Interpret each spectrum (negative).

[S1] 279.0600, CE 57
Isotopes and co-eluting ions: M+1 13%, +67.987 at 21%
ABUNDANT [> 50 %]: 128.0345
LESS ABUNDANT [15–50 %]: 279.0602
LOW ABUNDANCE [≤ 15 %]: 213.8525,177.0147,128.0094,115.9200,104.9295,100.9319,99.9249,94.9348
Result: Tentatively PyroGlu-Glu, O=C(O)CCC(NC(=O)C1CCC(=O)N1)C(=O)O or a related isomer (C10H14N2O6, [M+Na-2H]-). Likely class: Carboxylic acids and derivatives. Another ion of the same compound would help confirm this. tR 2.6 min.
Peaks: m/z 279.0602 precursor | m/z 128.0345 C5H6NO3-

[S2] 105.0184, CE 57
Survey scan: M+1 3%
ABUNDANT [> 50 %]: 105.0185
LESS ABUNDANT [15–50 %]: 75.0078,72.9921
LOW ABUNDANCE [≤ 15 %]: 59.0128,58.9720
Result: Tentative composition C3H5O4-. tR 2.6 min.
Peaks: m/z 105.0185 precursor | m/z 75.0078 C2H3O3- (CH2O lost) | m/z 72.9921 C2HO3- (CH4O lost) | m/z 59.0128 C2H3O2- (CH2O2 lost)

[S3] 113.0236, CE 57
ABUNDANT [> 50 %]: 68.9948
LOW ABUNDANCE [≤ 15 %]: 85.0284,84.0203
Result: Composition C5H5O3-; not identified further. A better scan would help confirm this. Some main peaks are unassigned, so the spectrum may be mixed. The spectrum may be mixed. tR 2.6 min.

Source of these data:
MS platform: Thermo Q Exactive HF hybrid Orbitrap
Material: bacterial growth medium
Medium: Brain Heart Infusion
Run type: medium control
Dose: 20 µM
Sample: sample source: bacterial growth media; chromatography: HILIC; ACQUITY UPLC BEH Amide (150 x 2.1mm,1.7um)
Dataset: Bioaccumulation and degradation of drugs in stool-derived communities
